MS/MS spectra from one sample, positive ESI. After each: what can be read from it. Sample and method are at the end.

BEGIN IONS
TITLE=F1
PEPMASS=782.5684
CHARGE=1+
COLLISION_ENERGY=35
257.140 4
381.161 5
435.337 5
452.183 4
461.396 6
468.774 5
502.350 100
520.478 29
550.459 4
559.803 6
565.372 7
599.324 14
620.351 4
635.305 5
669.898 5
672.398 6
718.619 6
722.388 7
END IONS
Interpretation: A weak lead: PC 36:4, C44H80NO8P, [M+H]+. It comes off at 4352 s.

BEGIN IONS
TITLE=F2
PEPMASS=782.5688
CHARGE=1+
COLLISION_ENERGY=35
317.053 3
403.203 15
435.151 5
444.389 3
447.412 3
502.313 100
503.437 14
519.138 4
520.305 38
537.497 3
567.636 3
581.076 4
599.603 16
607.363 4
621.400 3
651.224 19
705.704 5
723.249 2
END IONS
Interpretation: Ion formula probably C44H81NO8P+. Some main peaks are unassigned, so the spectrum may be mixed. It comes off at 4383 s.

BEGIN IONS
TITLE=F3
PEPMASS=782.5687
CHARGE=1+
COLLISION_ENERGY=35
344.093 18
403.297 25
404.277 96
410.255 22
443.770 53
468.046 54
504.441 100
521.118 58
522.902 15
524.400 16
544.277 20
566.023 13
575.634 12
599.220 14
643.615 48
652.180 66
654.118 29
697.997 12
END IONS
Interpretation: Likely the lipid PC 36:4 (C44H80NO8P, [M+H]+). Some main peaks are unassigned, so the spectrum may be mixed. It comes off at 4371 s.

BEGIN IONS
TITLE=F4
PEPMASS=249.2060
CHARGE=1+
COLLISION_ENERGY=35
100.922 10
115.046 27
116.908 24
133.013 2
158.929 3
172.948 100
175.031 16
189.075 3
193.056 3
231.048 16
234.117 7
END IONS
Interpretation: Reads as inorganic or metal-containing ion. A better scan would help confirm this. It comes off at 4353 s.

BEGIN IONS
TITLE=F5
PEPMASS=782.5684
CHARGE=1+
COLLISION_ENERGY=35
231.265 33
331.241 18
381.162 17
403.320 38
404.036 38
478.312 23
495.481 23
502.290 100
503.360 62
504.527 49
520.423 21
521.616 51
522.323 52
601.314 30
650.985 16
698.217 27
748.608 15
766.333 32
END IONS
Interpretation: Ion formula probably C44H81NO8P+. A better scan would help confirm this. It comes off at 4367 s.

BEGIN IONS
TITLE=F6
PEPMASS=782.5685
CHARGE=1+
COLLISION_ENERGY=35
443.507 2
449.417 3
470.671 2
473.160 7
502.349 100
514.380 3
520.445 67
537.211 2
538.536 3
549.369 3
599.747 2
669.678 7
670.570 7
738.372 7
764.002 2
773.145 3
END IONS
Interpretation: Likely the lipid PC 36:4 (C44H80NO8P, [M+H]+). A better scan would help confirm this. It comes off at 4355 s.

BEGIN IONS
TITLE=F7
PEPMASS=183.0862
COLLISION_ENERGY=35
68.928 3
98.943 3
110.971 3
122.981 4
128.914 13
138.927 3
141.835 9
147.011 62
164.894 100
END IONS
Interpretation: Ion formula probably C6H15O6+. Some main peaks are unassigned, so the spectrum may be mixed. It comes off at 4336 s.

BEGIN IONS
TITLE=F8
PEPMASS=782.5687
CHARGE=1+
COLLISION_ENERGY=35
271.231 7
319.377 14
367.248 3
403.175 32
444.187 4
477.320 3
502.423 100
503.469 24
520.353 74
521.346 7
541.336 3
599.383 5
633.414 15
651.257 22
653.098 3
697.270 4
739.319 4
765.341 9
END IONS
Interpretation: Ion formula probably C44H81NO8P+. It comes off at 4380 s.

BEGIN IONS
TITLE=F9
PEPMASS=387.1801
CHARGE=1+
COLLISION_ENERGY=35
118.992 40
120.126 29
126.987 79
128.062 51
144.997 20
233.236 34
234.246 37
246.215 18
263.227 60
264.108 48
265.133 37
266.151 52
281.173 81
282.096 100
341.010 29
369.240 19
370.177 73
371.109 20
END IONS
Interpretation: Ion formula probably C22H27O6+. Some main peaks are unassigned, so the spectrum may be mixed. It comes off at 4373 s.

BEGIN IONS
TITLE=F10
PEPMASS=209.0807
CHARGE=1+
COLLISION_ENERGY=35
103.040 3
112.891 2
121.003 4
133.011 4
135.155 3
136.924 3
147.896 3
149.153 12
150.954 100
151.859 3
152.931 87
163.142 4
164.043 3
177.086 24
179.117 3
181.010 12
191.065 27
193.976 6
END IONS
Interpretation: Ion formula probably C11H13O4+. Some main peaks are unassigned, so the spectrum may be mixed. It comes off at 4387 s.

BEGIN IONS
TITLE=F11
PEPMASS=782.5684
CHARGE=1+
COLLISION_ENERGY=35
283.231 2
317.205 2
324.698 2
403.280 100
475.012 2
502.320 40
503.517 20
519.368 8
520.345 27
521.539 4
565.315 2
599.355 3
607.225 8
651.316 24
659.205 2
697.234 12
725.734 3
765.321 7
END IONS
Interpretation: Ion formula probably C44H81NO8P+. A better scan would help confirm this. Some main peaks are unassigned, so the spectrum may be mixed. It comes off at 4352 s.

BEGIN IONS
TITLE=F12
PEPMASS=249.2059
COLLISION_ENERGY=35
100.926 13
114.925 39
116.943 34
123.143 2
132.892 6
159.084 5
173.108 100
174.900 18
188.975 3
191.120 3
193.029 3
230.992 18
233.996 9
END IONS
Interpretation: Reads as inorganic or metal-containing ion. A better scan would help confirm this. It comes off at 4350 s.

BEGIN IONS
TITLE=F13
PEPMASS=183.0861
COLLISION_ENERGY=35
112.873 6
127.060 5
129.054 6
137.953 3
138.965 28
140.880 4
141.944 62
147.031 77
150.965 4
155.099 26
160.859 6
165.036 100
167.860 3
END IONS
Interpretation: Ion formula probably C6H15O6+. A better scan would help confirm this. Some main peaks are unassigned, so the spectrum may be mixed. It comes off at 4425 s.

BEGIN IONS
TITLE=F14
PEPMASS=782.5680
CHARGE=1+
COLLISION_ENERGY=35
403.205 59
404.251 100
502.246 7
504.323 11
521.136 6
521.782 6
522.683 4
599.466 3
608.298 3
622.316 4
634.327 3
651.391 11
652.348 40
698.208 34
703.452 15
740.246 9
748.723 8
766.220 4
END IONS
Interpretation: A weak lead: PC 36:4, C44H80NO8P, [M+H]+. It comes off at 4328 s.

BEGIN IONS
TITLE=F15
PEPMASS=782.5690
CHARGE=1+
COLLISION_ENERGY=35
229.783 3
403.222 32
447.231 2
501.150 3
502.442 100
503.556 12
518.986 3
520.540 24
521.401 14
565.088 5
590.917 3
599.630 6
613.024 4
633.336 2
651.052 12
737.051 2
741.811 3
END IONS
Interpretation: Ion formula probably C44H81NO8P+. It comes off at 4377 s.

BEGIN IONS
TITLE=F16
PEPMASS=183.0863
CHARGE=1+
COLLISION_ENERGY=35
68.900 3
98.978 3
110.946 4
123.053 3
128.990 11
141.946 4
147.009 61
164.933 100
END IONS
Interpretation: Ion formula probably C6H15O6+. A better scan would help confirm this. Some main peaks are unassigned, so the spectrum may be mixed. It comes off at 4375 s.

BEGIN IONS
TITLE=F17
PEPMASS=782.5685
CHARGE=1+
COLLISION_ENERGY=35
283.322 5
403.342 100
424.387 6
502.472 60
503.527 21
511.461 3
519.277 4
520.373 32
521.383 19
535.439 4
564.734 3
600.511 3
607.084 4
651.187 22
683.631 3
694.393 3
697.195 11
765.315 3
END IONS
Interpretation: Ion formula probably C44H81NO8P+. It comes off at 4356 s.

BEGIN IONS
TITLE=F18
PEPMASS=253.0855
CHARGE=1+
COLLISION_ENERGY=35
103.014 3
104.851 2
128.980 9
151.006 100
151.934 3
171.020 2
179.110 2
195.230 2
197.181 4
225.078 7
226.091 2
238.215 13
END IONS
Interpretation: Candidate ion formulas, none certain: C8H17N2O5S+ 0.09. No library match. It comes off at 4427 s.

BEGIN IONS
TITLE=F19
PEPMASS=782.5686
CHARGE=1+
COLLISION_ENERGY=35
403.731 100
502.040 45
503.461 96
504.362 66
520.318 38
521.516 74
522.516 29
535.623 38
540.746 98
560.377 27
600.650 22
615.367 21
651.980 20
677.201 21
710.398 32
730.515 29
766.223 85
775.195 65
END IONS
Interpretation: Ion formula probably C44H81NO8P+. Some main peaks are unassigned, so the spectrum may be mixed. It comes off at 4391 s.

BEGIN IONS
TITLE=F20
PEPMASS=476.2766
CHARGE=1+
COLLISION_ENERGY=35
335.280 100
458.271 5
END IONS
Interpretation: Candidate ion formulas, none certain: C23H43NO7P+ 0.47. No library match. It comes off at 4423 s.

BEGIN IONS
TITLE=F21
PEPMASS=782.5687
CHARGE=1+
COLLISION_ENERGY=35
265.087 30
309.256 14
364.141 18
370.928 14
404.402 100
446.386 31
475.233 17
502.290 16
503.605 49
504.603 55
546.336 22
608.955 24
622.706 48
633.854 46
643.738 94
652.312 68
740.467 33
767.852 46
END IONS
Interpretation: Likely the lipid PC 36:4 (C44H80NO8P, [M+H]+). Some main peaks are unassigned, so the spectrum may be mixed. It comes off at 4363 s.

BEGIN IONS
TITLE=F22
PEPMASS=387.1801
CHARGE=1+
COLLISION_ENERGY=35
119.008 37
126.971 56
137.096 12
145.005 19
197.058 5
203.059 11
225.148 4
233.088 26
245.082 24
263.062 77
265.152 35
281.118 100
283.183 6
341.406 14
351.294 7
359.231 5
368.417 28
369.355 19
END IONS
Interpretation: Ion formula probably C22H27O6+. Some main peaks are unassigned, so the spectrum may be mixed. It comes off at 4394 s.

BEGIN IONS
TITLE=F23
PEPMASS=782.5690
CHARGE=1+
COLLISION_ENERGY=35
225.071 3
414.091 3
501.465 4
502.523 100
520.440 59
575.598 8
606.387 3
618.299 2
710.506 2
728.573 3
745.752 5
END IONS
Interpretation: Ion formula probably C44H81NO8P+. It comes off at 4377 s.

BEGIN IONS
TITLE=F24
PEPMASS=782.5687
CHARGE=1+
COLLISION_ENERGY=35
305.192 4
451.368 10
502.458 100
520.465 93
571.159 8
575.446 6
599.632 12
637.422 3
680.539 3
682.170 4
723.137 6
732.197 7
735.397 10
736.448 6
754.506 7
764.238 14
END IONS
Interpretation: Ion formula probably C44H81NO8P+. A better scan would help confirm this. It comes off at 4380 s.

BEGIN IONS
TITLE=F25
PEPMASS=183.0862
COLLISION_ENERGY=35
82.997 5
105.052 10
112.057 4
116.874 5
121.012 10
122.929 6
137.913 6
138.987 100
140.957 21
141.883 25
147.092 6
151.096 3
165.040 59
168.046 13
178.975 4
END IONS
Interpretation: Ion formula probably C6H15O6+. Some main peaks are unassigned, so the spectrum may be mixed. It comes off at 4422 s.

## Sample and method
Listed for the study as a whole: Petroselinum crispum, blank sample
MS platform: LTQ-FT (Thermo Fisher Scientific)
Sample: treatment: greenhouse grown, 34S labeled; organism: Petroselinum crispum; tissue: shoot
Dataset: LC-MS analysis of parsley
